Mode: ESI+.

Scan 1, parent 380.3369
intense (> 33 %) at m/z 89.0602, 133.0859, 195.1228 [C8H19O5+].
moderate (8–33 %) at m/z 57.0706 [C4H9+], 71.0863 [C5H11+], 80.9485, 107.0704 [C4H11O3+].
faint (≤ 8 %) at m/z 59.0497 [C3H7O+], 74.0970, 85.1017 [C6H13+], 93.9008, 151.0964, 177.1129, 255.0388, 303.3326, 362.0865.
Assignment: [M+NH4]+ of C20H42O5; probably 3,6,9,12-Tetraoxatetracosan-1-ol, CCCCCCCCCCCCOCCOCCOCCOCCO or a near isomer. RT 10.4 min.
Ranked candidates for C20H42O5 [M+NH4]+: 3,6,9,12-Tetraoxatetracosan-1-ol, CCCCCCCCCCCCOCCOCCOCCOCCO 0.79 | 2-[2-[2-[2-(5-methylundecoxy)ethoxy]ethoxy]ethoxy]ethanol, CCCCCCC(C)CCCCOCCOCCOCCOCCO 0.05 | none of these 0.16

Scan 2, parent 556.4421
intense (> 33 %) at m/z 57.0706 [C4H9+], 89.0602 [C4H9O2+], 133.0860 [C6H13O3+].
moderate (8–33 %) at m/z 71.0862 [C5H11+], 73.0654 [C4H9O+], 85.1017 [C6H13+], 177.1122 [C8H17O4+].
faint (≤ 8 %) at m/z 69.0705, 74.0971, 87.0447 [C4H7O2+], 97.1016, 99.1175, 107.0705, 117.0913, 130.0868.
Assignment: [M+NH4]+ of C28H58O9; probably Octaethylene glycol monododecyl ether, CCCCCCCCCCCCOCCOCCOCCOCCOCCOCCOCCOCCO or a near isomer. Class: Organooxygen compounds. RT 10.5 min.
Ranked candidates for C28H58O9 [M+NH4]+: Octaethylene glycol monododecyl ether, CCCCCCCCCCCCOCCOCCOCCOCCOCCOCCOCCOCCO 0.74 | none of these 0.26

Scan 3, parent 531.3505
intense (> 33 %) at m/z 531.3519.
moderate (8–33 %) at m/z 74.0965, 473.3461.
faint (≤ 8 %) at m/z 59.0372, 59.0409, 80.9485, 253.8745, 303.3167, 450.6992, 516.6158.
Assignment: Composition C26H52NaO9+; not identified further. Another ion of the same compound would help confirm this. RT 10.5 min.

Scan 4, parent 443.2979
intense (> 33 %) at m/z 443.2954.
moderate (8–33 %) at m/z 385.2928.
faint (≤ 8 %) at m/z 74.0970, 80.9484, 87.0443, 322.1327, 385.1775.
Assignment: By mass alone: 87.0443 C4H7O2+, 74.0970 C4H12N+. No confident formula. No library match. RT 10.5 min.

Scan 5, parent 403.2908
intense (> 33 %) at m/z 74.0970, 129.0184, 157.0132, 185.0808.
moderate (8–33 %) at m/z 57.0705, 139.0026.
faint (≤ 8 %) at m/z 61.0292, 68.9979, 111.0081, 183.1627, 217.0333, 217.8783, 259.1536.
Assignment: By mass alone: 74.0970 C4H12N+, 57.0705 C4H9+. No confident formula. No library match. RT 10.5 min.

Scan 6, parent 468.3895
intense (> 33 %) at m/z 89.0602, 133.0860.
moderate (8–33 %) at m/z 57.0706 [C4H9+], 71.0862 [C5H11+], 85.1017 [C6H13+], 177.1122.
faint (≤ 8 %) at m/z 73.0654 [C4H9O+], 74.0970, 87.0447, 97.1016, 99.1172, 107.0707, 117.0915, 283.1752 [C12H27O7+].
Assignment: [M+NH4]+ of C24H50O7; a weak lead is Hexaethylene glycol monododecyl ether, CCCCCCCCCCCCOCCOCCOCCOCCOCCOCCO or something close to it. RT 10.5 min.
Ranked candidates for C24H50O7 [M+NH4]+: Hexaethylene glycol monododecyl ether, CCCCCCCCCCCCOCCOCCOCCOCCOCCOCCO 0.57 | none of these 0.43

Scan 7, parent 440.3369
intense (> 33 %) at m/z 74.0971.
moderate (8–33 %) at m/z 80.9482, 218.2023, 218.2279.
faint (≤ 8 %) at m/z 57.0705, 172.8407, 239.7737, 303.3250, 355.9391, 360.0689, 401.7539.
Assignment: By mass alone: 74.0971 C4H12N+, 57.0705 C4H9+. Tentative formulas, best first: C25H46NO5+ (31% of fragment height). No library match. RT 10.5 min.

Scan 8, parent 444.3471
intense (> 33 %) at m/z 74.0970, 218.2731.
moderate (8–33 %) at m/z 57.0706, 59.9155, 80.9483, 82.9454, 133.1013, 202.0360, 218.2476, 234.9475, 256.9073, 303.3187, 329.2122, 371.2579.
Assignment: By mass alone: 133.1013 C10H13+, 74.0970 C4H12N+. No confident formula. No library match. RT 10.5 min.

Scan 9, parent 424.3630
intense (> 33 %) at m/z 57.0705 [C4H9+], 89.0602, 133.0860.
moderate (8–33 %) at m/z 71.0862 [C5H11+], 85.1017 [C6H13+].
faint (≤ 8 %) at m/z 69.0705, 73.0655 [C4H9O+], 74.0969, 99.1174, 107.0705, 151.0969, 177.1118, 195.1231, 219.2048, 239.1479.
Assignment: [M+NH4]+ of C22H46O6; a weak lead is Laureth-5, CCCCCCCCCCCCOCCOCCOCCOCCOCCO or something close to it. RT 10.5 min.
Ranked candidates for C22H46O6 [M+NH4]+: Laureth-5, CCCCCCCCCCCCOCCOCCOCCOCCOCCO 0.69 | CCCCCC(C)CCCCCOCCOCCOCCOCCOCCO 0.07 | CCCCCCCCC(C)CCOCCOCCOCCOCCOCCO 0.06 | CCCCCCC(C)CCCCOCCOCCOCCOCCOCCO 0.03 | none of these 0.15

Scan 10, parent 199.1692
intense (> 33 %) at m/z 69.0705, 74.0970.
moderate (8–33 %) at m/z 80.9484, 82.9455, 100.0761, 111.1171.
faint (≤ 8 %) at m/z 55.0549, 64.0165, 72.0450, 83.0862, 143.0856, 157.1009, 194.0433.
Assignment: Composition C12H23O2+; not identified further. Much of the strong signal is not assigned to this ion. RT 10.5 min.

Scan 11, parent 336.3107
intense (> 33 %) at m/z 57.0706 [C4H9+], 89.0602.
moderate (8–33 %) at m/z 71.0862 [C5H11+], 85.1017 [C6H13+], 133.0859, 151.0964 [C6H15O4+].
faint (≤ 8 %) at m/z 69.0702, 73.0650, 97.1016, 99.1169, 107.0704 [C4H11O3+], 109.1009, 218.0739.
Assignment: [M+NH4]+ of C18H38O4; probably Triethylene Glycol Monododecyl Ether, CCCCCCCCCCCCOCCOCCOCCO or a near isomer. Class: Organooxygen compounds. RT 10.5 min.
Ranked candidates for C18H38O4 [M+NH4]+: Triethylene Glycol Monododecyl Ether, CCCCCCCCCCCCOCCOCCOCCO 0.78 | 2-[2-[2-(10-methylundecoxy)ethoxy]ethoxy]ethanol, CC(C)CCCCCCCCCOCCOCCOCCO 0.03 | none of these 0.19

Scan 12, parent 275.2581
intense (> 33 %) at m/z 57.0706 [C4H9+], 71.0862 [C5H11+], 85.1018 [C6H13+], 89.0602, 107.0706 [C4H11O3+].
moderate (8–33 %) at m/z 59.0499 [C3H7O+].
faint (≤ 8 %) at m/z 68.9567, 69.0705, 80.9483, 83.0862, 119.0860, 130.0860, 140.0709, 193.1218, 232.1453.
Assignment: [M+H]+ of C16H34O3; probably 2-(2-dodecoxyethoxy)ethanol, CCCCCCCCCCCCOCCOCCO or a near isomer. RT 10.5 min.
Ranked candidates for C16H34O3 [M+H]+: 2-(2-dodecoxyethoxy)ethanol, CCCCCCCCCCCCOCCOCCO 0.77 | none of these 0.23

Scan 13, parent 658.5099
intense (> 33 %) at m/z 89.0602 [C4H9O2+], 133.0860 [C6H13O3+].
moderate (8–33 %) at m/z 177.1117 [C8H17O4+].
faint (≤ 8 %) at m/z 57.0705, 74.0969, 85.1016, 87.0445 [C4H7O2+], 131.0703, 303.3128, 303.3488.
Assignment: C33H72NO11+; most likely C33H68O11 as [M+NH4]+. No structure assigned. RT 10.6 min.
Ranked candidates for C33H68O11 [M+NH4]+: C13-Alcohol-10-ethoxylate, CCCCCCCCCCCCCOCCOCCOCCOCCOCCOCCOCCOCCOCCOCCO 0.23 | CCCCCCCCCCCC(C)OCCOCCOCCOCCOCCOCCOCCOCCOCCOCCO 0.20 | CC(C)CCCCCCCCCCOCCOCCOCCOCCOCCOCCOCCOCCOCCOCCO 0.05 | none of these 0.52

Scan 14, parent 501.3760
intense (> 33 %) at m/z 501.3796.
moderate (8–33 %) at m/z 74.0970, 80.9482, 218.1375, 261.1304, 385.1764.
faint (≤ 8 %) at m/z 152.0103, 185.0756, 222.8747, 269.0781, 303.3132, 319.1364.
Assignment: C26H54NaO7+; most likely C26H54O7 as [M+Na]+. No structure assigned. RT 10.6 min.

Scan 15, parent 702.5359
intense (> 33 %) at m/z 57.0705 [C4H9+], 74.0970, 89.0602 [C4H9O2+], 133.0857 [C6H13O3+].
moderate (8–33 %) at m/z 71.0861 [C5H11+], 73.0652 [C4H9O+], 80.9484, 85.1015 [C6H13+], 87.0446 [C4H7O2+], 177.1123 [C8H17O4+], 183.1615.
faint (≤ 8 %) at m/z 69.0705 [C5H9+], 359.6510, 370.7595, 396.7619, 679.3435.
Assignment: Best ion formula, uncertain: C35H76NO12+. RT 10.6 min.

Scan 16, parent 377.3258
intense (> 33 %) at m/z 89.0602.
moderate (8–33 %) at m/z 133.0860, 195.1229 [C8H19O5+].
faint (≤ 8 %) at m/z 57.0706, 71.0861, 85.1013, 107.0706 [C4H11O3+], 151.0966 [C6H15O4+], 177.1123.
Assignment: [M+H]+ of C21H44O5; a weak lead is 2-[2-[2-(2-tridecoxyethoxy)ethoxy]ethoxy]ethanol, CCCCCCCCCCCCCOCCOCCOCCOCCO or something close to it. RT 10.7 min.
Ranked candidates for C21H44O5 [M+H]+: 2-[2-[2-(2-tridecoxyethoxy)ethoxy]ethoxy]ethanol, CCCCCCCCCCCCCOCCOCCOCCOCCO 0.58 | none of these 0.42

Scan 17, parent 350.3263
intense (> 33 %) at m/z 89.0602, 151.0965 [C6H15O4+].
moderate (8–33 %) at m/z 80.9484, 133.0861.
faint (≤ 8 %) at m/z 57.0704 [C4H9+], 71.0862 [C5H11+], 74.0971, 82.9456, 85.1019, 107.0707 [C4H11O3+], 117.0545, 132.0553, 217.0624, 217.0885.
Assignment: [M+NH4]+ of C19H40O4; a weak lead is 2-[2-(2-tridecoxyethoxy)ethoxy]ethanol, CCCCCCCCCCCCCOCCOCCOCCO or something close to it. RT 10.7 min.
Ranked candidates for C19H40O4 [M+NH4]+: 2-[2-(2-tridecoxyethoxy)ethoxy]ethanol, CCCCCCCCCCCCCOCCOCCOCCO 0.65 | 2-[2-(2-tridecan-2-yloxyethoxy)ethoxy]ethanol, CCCCCCCCCCCC(C)OCCOCCOCCO 0.03 | none of these 0.32

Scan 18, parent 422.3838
intense (> 33 %) at m/z 89.0602, 133.0862.
moderate (8–33 %) at m/z 57.0706 [C4H9+], 74.0970, 80.9484, 90.0636, 134.0897, 195.1231 [C8H19O5+], 269.0789.
faint (≤ 8 %) at m/z 53.9458, 69.0370, 82.9457, 87.0447 [C4H7O2+], 115.0402 [C5H7O3+], 151.0969 [C6H15O4+], 237.7519, 328.1260.
Assignment: Best ion formula, uncertain: C23H52NO5+. RT 10.7 min.

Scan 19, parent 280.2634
intense (> 33 %) at m/z 55.0549 [C4H7+], 67.0549 [C5H7+], 69.0705 [C5H9+], 81.0704 [C6H9+], 83.0860 [C6H11+], 95.0859 [C7H11+], 97.1016 [C7H13+], 109.1015 [C8H13+], 245.2262 [C18H29+ (H2O + NH3 lost)].
moderate (8–33 %) at m/z 57.0705 [C4H9+], 93.0703 [C7H9+], 107.0858 [C8H11+], 119.0857 [C9H11+], 121.1013 [C9H13+], 123.1170 [C9H15+], 133.1012 [C10H13+], 147.1168 [C11H15+], 263.2368 [C18H31O+ (NH3 lost)].
Assignment: Tentatively the lipid FA 18:2 amide (C18H33NO, [M+H]+). RT 10.7 min.

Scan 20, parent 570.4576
intense (> 33 %) at m/z 89.0602 [C4H9O2+], 133.0860 [C6H13O3+].
moderate (8–33 %) at m/z 57.0706 [C4H9+], 71.0861 [C5H11+], 74.0971, 85.1016 [C6H13+], 177.1123 [C8H17O4+].
faint (≤ 8 %) at m/z 69.0702, 73.0654 [C4H9O+], 87.0446 [C4H7O2+], 97.1015, 107.0702, 117.0910, 130.0860, 132.0548, 217.2218, 217.2479, 371.2282.
Assignment: [M+NH4]+ of C29H60O9; a weak lead is CCCCCCCCCCCCCOCCOCCOCCOCCOCCOCCOCCOCCO or something close to it. RT 10.7 min.
Ranked candidates for C29H60O9 [M+NH4]+: CCCCCCCCCCCCCOCCOCCOCCOCCOCCOCCOCCOCCO 0.41 | CC(C)CCCCCCCCCCOCCOCCOCCOCCOCCOCCOCCOCCO 0.10 | none of these 0.49

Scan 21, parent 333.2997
intense (> 33 %) at m/z 89.0602.
moderate (8–33 %) at m/z 57.0706 [C4H9+], 59.0498 [C3H7O+], 71.0862 [C5H11+], 85.1017 [C6H13+], 151.0966 [C6H15O4+].
faint (≤ 8 %) at m/z 80.9482, 82.9455, 83.0861, 106.0815, 107.0709 [C4H11O3+], 117.0908, 123.0381, 133.0860, 164.1179, 305.2155.
Assignment: [M+H]+ of C19H40O4; a weak lead is 2-[2-(2-tridecoxyethoxy)ethoxy]ethanol, CCCCCCCCCCCCCOCCOCCOCCO or something close to it. RT 10.7 min.
Ranked candidates for C19H40O4 [M+H]+: 2-[2-(2-tridecoxyethoxy)ethoxy]ethanol, CCCCCCCCCCCCCOCCOCCOCCO 0.63 | 2-[2-[2-(11-methyldodecoxy)ethoxy]ethoxy]ethanol, CC(C)CCCCCCCCCCOCCOCCOCCO 0.04 | none of these 0.33

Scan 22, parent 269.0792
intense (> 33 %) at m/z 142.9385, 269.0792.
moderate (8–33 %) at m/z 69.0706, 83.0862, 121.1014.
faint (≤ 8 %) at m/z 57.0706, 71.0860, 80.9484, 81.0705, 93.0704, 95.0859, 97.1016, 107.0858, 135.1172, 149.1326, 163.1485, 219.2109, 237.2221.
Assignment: By mass alone: 107.0858 C8H11+, 97.1016 C7H13+, 95.0859 C7H11+, 83.0862 C6H11+, 81.0705 C6H9+, 71.0860 C5H11+, 69.0706 C5H9+. No confident formula. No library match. RT 10.7 min.

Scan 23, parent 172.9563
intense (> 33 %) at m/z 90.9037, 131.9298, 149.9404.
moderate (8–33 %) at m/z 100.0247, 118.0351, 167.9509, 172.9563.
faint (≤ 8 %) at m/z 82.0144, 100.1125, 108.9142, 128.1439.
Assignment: Reads as inorganic or metal-containing ion. RT 10.7 min.

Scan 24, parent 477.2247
intense (> 33 %) at m/z 279.0627 [C15H12NaO4+], 477.2241 [C27H34NaO6+ (precursor)].
moderate (8–33 %) at m/z 69.0705 [C5H9+], 74.0968, 91.0544 [C7H7+], 111.1172 [C8H15+], 389.1742 [C23H26NaO4+ (C4H8O2 lost)].
faint (≤ 8 %) at m/z 53.0237, 80.9483, 87.9529, 171.0055, 178.9280.
Assignment: [M+Na]+ of C27H34O6; a weak lead is CC(C)C(=O)OCC(C)(C)C(OC(=O)c1ccccc1C(=O)OCc1ccccc1)C(C)C or something close to it. Class: Benzene and substituted derivatives. RT 10.7 min.
Ranked candidates for C27H34O6 [M+Na]+: CC(C)C(=O)OCC(C)(C)C(OC(=O)c1ccccc1C(=O)OCc1ccccc1)C(C)C 0.52 | CCCC(=O)OCC(C)(C)C(OC(=O)c1ccccc1C(=O)OCc1ccccc1)C(C)C 0.06 | none of these 0.42

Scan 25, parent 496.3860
intense (> 33 %) at m/z 57.0705 [C4H9+], 73.0291 [C3H5O2+], 74.0970, 89.0601 [C4H9O2+], 133.0859 [C6H13O3+].
moderate (8–33 %) at m/z 71.0862 [C5H11+], 85.1017 [C6H13+], 177.1125 [C8H17O4+], 283.1747.
faint (≤ 8 %) at m/z 73.0649 [C4H9O+], 87.0441 [C4H7O2+], 114.1397, 117.0548 [C5H9O3+], 358.1403.
Assignment: Best ion formula, uncertain: C25H54NO8+. A better scan would help confirm this. RT 10.8 min.

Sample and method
Source given for the study: environmental samples
MS platform: Q Exactive
Preparation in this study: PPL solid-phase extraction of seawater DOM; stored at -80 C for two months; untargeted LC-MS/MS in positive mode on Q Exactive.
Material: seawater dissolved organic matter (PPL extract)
Setting: shipboard incubation experiment
Method: LC-MS/MS positive mode, Q Exactive
Dataset: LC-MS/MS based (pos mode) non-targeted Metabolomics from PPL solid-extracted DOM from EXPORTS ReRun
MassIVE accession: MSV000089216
